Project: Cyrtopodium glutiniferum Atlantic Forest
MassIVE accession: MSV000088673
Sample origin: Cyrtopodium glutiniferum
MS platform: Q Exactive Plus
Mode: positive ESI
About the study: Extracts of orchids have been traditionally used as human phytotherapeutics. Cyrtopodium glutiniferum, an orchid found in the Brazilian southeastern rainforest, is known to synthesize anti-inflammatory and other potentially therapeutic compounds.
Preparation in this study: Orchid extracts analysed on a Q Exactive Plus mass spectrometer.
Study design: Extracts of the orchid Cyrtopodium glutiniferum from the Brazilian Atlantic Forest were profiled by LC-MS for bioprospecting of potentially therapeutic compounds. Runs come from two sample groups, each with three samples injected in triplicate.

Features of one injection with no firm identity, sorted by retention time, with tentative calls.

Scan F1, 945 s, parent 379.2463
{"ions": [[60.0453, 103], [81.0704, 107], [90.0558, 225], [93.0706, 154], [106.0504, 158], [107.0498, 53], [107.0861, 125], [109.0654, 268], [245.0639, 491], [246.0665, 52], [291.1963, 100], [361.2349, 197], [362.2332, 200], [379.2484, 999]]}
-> Tentative composition C20H36NaO5+. Another ion of the same compound would help confirm this.

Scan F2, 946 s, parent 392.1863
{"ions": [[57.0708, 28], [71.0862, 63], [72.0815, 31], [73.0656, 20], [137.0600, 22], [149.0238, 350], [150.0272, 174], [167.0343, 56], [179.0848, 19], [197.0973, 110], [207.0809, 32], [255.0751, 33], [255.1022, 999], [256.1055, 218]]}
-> By mass alone: 149.0238 C8H5O3+, 71.0862 C5H11+. Commonly read as 149.0238 (phthalate), though other structures fit.

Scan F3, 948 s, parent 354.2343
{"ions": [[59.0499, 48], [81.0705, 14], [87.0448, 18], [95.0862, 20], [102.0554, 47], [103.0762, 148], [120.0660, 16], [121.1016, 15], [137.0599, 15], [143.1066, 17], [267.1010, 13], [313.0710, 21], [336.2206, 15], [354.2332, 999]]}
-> By mass alone: 121.1016 C9H13+, 120.0660 C4H10NO3+, 103.0762 C5H11O2+, 102.0554 C4H8NO2+, 95.0862 C7H11+, 87.0448 C4H7O2+, 81.0705 C6H9+, 59.0499 C3H7O+.

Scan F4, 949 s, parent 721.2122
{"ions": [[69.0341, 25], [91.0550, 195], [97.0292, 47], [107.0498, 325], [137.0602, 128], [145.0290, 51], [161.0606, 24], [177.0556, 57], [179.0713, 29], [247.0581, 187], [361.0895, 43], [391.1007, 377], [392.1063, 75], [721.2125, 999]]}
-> By mass alone: 107.0498 C7H7O+, 97.0292 C5H5O2+, 91.0550 C7H7+, 69.0341 C4H5O+. Commonly read as 91.0550 (benzyl or tropylium), though other structures fit.

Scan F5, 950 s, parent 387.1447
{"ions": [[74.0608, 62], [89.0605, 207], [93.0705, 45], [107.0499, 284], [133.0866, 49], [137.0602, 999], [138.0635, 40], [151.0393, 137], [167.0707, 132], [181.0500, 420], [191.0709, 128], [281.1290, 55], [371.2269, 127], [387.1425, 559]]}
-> By mass alone: 107.0499 C7H7O+, 89.0605 C4H9O2+, 74.0608 C3H8NO+. Commonly read as 89.0605 (polyethylene glycol unit), though other structures fit.

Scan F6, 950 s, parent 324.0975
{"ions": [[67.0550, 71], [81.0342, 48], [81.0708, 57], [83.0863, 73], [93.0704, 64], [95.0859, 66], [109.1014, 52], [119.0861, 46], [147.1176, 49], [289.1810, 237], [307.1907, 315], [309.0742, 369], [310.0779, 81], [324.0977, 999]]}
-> By mass alone: 119.0861 C9H11+, 109.1014 C8H13+, 95.0859 C7H11+, 93.0704 C7H9+, 83.0863 C6H11+, 81.0708 C6H9+, 81.0342 C5H5O+, 67.0550 C5H7+.

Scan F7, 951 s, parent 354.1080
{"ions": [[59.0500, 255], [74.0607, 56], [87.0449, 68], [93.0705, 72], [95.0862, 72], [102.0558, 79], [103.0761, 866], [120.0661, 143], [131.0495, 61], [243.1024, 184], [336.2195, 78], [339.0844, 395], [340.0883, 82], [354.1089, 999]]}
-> By mass alone: 131.0495 C9H7O+, 120.0661 C4H10NO3+, 103.0761 C5H11O2+, 102.0558 C4H8NO2+, 95.0862 C7H11+, 93.0705 C7H9+, 87.0449 C4H7O2+, 74.0607 C3H8NO+.

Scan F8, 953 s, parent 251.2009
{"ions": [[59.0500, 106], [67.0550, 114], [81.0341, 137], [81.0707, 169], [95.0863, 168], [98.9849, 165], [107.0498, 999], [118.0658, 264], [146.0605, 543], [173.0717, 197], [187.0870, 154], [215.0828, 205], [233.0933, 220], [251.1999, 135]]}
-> C16H27O2+; most likely C16H26O2 as [M+H]+. No structure assigned.

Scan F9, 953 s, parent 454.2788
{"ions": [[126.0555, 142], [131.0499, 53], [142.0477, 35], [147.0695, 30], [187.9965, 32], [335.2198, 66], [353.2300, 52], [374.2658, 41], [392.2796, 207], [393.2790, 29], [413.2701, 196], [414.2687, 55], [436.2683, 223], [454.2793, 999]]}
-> Tentative composition C22H41NNaO7+. Another ion of the same compound would help confirm this. (p = 0.77).
Assigned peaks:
m/z 454.2793 C22H41NNaO7+ (precursor)
m/z 436.2683 C22H39NNaO6+
m/z 392.2796 C21H39NNaO4+
m/z 147.0695 C9H9NO+•
m/z 142.0477 C4H9NNaO3+
m/z 131.0499 C9H7O+
m/z 126.0555 C6H8NO2+

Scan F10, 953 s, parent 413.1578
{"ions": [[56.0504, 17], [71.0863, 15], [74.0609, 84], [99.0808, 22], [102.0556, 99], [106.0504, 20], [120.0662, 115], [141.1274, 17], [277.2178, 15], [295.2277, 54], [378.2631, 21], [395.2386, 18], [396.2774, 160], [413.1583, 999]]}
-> The ion is C21H26NaO7+. Another ion of the same compound would help confirm this.

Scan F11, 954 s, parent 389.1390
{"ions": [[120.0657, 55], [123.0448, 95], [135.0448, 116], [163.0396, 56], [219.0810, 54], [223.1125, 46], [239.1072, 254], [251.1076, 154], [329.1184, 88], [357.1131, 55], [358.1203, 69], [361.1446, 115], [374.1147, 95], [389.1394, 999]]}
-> Tentative composition C24H21O5+. (p = 0.79).
Assigned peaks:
m/z 389.1394 C24H21O5+ (precursor)
m/z 361.1446 C23H21O4+
m/z 357.1131 C23H17O4+
m/z 329.1184 C22H17O3+
m/z 251.1076 C17H15O2+
m/z 239.1072 C16H15O2+
m/z 223.1125 C16H15O+
m/z 219.0810 C16H11O+
m/z 163.0396 C9H7O3+
m/z 135.0448 C8H7O2+
m/z 123.0448 C7H7O2+

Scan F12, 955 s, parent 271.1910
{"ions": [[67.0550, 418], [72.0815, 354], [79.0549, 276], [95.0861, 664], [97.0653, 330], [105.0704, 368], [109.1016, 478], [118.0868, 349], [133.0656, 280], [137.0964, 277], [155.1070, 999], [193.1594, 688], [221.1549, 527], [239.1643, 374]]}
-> C15H27O4+; most likely C15H26O4 as [M+H]+. No structure assigned. (p = 0.85).
Assigned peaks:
m/z 221.1549 C14H21O2+
m/z 193.1594 C13H21O+
m/z 155.1070 C9H15O2+
m/z 137.0964 C9H13O+
m/z 133.0656 C9H9O+
m/z 109.1016 C8H13+
m/z 105.0704 C8H9+
m/z 97.0653 C6H9O+
m/z 95.0861 C7H11+
m/z 79.0549 C6H7+
m/z 67.0550 C5H7+

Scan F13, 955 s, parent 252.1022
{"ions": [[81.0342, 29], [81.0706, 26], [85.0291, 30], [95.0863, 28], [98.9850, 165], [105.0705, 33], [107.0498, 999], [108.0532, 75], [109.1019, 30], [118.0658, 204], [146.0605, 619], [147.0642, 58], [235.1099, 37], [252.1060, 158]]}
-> C16H14NO2+; most likely C16H13NO2 as [M+H]+. No structure assigned. (p = 0.78).
Assigned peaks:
m/z 252.1060 C16H14NO2+ (precursor)
m/z 146.0605 C9H8NO+
m/z 118.0658 C8H8N+
m/z 107.0498 C7H7O+

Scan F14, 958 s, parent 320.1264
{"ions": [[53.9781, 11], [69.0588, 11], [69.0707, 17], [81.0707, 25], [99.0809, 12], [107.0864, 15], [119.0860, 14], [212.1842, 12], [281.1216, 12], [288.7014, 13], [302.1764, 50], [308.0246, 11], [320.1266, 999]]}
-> By mass alone: 119.0860 C9H11+, 107.0864 C8H11+, 99.0809 C6H11O+, 81.0707 C6H9+, 69.0707 C5H9+.

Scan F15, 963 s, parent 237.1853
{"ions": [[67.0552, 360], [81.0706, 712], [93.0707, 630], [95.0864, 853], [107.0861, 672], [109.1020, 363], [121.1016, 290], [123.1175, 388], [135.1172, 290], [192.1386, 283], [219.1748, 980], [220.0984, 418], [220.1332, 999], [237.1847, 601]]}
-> C15H25O2+; most likely C15H24O2 as [M+H]+. No structure assigned. (p = 0.84).
Assigned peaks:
m/z 237.1847 C15H25O2+ (precursor)
m/z 219.1748 C15H23O+
m/z 135.1172 C10H15+
m/z 123.1175 C9H15+
m/z 121.1016 C9H13+
m/z 109.1020 C8H13+
m/z 107.0861 C8H11+
m/z 95.0864 C7H11+
m/z 93.0707 C7H9+
m/z 81.0706 C6H9+
m/z 67.0552 C5H7+

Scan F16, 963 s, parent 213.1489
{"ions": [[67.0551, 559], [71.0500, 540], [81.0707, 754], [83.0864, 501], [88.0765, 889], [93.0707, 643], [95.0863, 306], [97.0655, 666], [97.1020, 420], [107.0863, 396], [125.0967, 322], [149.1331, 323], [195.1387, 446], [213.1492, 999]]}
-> Neutral losses: H2O to 195.1387, CH2O2 + H2O to 149.1331. By mass alone: 149.1331 C11H17+, 125.0967 C8H13O+, 107.0863 C8H11+, 97.1020 C7H13+, 97.0655 C6H9O+, 95.0863 C7H11+, 93.0707 C7H9+, 83.0864 C6H11+, 81.0707 C6H9+, 71.0500 C4H7O+.

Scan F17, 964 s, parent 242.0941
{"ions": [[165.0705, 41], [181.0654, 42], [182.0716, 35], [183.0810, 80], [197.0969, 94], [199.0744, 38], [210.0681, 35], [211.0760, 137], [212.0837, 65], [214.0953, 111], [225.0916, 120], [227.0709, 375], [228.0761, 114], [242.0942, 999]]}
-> Neutral losses: CH2O to 212.0837.

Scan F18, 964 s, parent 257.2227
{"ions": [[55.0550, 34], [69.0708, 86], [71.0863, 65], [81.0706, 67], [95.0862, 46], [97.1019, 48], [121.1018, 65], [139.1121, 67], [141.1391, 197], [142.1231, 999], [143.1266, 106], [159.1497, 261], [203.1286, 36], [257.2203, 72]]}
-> C14H29N2O2+; most likely C14H28N2O2 as [M+H]+. No structure assigned. (p = 0.82).
Assigned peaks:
m/z 159.1497 C8H19N2O+
m/z 142.1231 C8H16NO+
m/z 141.1391 C8H17N2+
m/z 139.1121 C9H15O+
m/z 121.1018 C9H13+
m/z 97.1019 C7H13+
m/z 95.0862 C7H11+
m/z 81.0706 C6H9+
m/z 71.0863 C5H11+
m/z 69.0708 C5H9+
Ranked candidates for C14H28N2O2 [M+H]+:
N-[2-(hexanoylamino)ethyl]hexanamide, CCCCCC(=O)NCCNC(=O)CCCCC: 0.41
not listed: 0.59

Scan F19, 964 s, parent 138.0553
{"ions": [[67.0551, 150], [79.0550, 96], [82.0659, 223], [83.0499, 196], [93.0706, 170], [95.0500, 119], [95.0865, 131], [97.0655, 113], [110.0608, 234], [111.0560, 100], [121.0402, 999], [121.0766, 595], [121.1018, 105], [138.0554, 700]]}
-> Tentative composition C7H8NO2+. Much of the strong signal is not assigned to this ion.

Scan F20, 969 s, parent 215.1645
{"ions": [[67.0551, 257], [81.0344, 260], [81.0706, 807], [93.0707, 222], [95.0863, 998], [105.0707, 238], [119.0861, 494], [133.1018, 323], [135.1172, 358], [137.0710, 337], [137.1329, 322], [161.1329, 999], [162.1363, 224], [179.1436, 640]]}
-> C12H23O3+; most likely C12H22O3 as [M+H]+. No structure assigned. (p = 0.83).
Assigned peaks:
m/z 179.1436 C12H19O+
m/z 161.1329 C12H17+
m/z 137.1329 C10H17+
m/z 135.1172 C10H15+
m/z 133.1018 C10H13+
m/z 119.0861 C9H11+
m/z 105.0707 C8H9+
m/z 95.0863 C7H11+
m/z 93.0707 C7H9+
m/z 81.0706 C6H9+
m/z 81.0344 C5H5O+
m/z 67.0551 C5H7+

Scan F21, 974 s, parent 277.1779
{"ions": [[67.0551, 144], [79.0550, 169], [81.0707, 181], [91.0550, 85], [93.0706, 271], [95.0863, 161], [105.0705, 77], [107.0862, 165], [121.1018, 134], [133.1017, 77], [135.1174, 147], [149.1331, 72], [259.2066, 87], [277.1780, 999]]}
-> Tentative composition C15H26NaO3+. (p = 0.72).
Assigned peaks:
m/z 277.1780 C15H26NaO3+ (precursor)
m/z 149.1331 C11H17+
m/z 135.1174 C10H15+
m/z 133.1017 C10H13+
m/z 121.1018 C9H13+
m/z 107.0862 C8H11+
m/z 105.0705 C8H9+
m/z 95.0863 C7H11+
m/z 93.0706 C7H9+
m/z 91.0550 C7H7+
m/z 81.0707 C6H9+
m/z 79.0550 C6H7+
m/z 67.0551 C5H7+

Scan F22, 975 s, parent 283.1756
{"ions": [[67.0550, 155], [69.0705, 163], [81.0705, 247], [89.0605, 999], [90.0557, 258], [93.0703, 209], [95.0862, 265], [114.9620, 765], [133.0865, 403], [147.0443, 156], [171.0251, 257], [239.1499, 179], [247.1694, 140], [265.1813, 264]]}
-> [M+H]+ of C12H26O7; best candidate, uncertain: Hexaethylene glycol, OCCOCCOCCOCCOCCOCCO. (p = 0.57).
Assigned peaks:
m/z 239.1499 C10H23O6+
m/z 133.0865 C6H13O3+
m/z 95.0862 C7H11+
m/z 93.0703 C7H9+
m/z 89.0605 C4H9O2+
m/z 81.0705 C6H9+
m/z 69.0705 C5H9+
m/z 67.0550 C5H7+
Ranked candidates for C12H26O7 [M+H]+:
Hexaethylene glycol, OCCOCCOCCOCCOCCOCCO: 0.57
not listed: 0.43

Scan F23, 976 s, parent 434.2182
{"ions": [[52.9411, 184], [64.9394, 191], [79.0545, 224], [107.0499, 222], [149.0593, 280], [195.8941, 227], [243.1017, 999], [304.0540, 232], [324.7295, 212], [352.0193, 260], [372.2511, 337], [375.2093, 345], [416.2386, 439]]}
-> The ion is C23H32NO7+.

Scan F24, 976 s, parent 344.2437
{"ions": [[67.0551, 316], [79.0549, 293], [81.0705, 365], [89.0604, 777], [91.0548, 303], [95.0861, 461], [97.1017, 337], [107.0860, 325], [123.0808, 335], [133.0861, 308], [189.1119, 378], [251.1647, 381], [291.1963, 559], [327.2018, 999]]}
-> C18H34NO5+; most likely C18H30O5 as [M+NH4]+. No structure assigned. (p = 0.95).
Assigned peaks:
m/z 291.1963 C18H27O3+
m/z 251.1647 C15H23O3+
m/z 123.0808 C8H11O+
m/z 107.0860 C8H11+
m/z 97.1017 C7H13+
m/z 95.0861 C7H11+
m/z 91.0548 C7H7+
m/z 81.0705 C6H9+
m/z 79.0549 C6H7+
m/z 67.0551 C5H7+

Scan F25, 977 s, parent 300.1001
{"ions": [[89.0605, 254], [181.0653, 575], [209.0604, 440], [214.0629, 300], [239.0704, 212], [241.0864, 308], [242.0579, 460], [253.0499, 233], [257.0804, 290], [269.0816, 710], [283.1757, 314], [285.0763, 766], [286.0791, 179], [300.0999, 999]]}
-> By mass alone: 89.0605 C4H9O2+. Commonly read as 89.0605 (polyethylene glycol unit), though other structures fit.

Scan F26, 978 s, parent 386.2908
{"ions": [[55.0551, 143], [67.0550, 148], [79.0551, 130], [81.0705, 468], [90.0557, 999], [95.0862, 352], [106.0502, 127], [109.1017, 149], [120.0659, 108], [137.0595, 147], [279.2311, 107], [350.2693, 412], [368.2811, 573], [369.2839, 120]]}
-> Tentatively the lipid FA 18:1;O2 amide of alanine (C21H39NO5, [M+H]+). (p = 0.58).
Assigned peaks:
m/z 368.2811 C21H38NO4+
m/z 137.0595 C8H9O2+
m/z 120.0659 C4H10NO3+
m/z 109.1017 C8H13+
m/z 106.0502 C3H8NO3+
m/z 95.0862 C7H11+
m/z 90.0557 C3H8NO2+
m/z 81.0705 C6H9+
m/z 79.0551 C6H7+
m/z 67.0550 C5H7+
m/z 55.0551 C4H7+

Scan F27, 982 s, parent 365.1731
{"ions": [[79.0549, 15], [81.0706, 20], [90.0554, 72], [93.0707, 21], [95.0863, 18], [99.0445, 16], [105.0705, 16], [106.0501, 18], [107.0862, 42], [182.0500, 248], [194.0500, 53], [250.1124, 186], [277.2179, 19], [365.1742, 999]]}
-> Tentative composition C18H30KO5+. Another ion of the same compound would help confirm this. (p = 0.67).
Assigned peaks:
m/z 365.1742 C18H30KO5+ (precursor)
m/z 250.1124 C16H19K+•
m/z 194.0500 C12H11K+•
m/z 182.0500 C11H11K+•
m/z 107.0862 C8H11+
m/z 105.0705 C8H9+
m/z 99.0445 C5H7O2+
m/z 95.0863 C7H11+
m/z 93.0707 C7H9+
m/z 81.0706 C6H9+
m/z 79.0549 C6H7+

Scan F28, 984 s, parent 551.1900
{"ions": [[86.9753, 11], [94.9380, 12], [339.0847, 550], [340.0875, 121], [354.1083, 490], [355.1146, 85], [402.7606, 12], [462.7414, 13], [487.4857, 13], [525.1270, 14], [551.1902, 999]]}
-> C28H32NaO10+; most likely C28H32O10 as [M+Na]+. No structure assigned.

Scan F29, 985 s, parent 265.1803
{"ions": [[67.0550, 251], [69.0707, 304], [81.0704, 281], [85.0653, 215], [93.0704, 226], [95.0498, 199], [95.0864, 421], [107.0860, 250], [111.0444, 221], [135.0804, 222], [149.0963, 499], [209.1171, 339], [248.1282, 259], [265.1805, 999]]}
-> By mass alone: 111.0444 C6H7O2+, 107.0860 C8H11+, 95.0864 C7H11+, 95.0498 C6H7O+, 93.0704 C7H9+, 85.0653 C5H9O+, 81.0704 C6H9+, 69.0707 C5H9+, 67.0550 C5H7+.
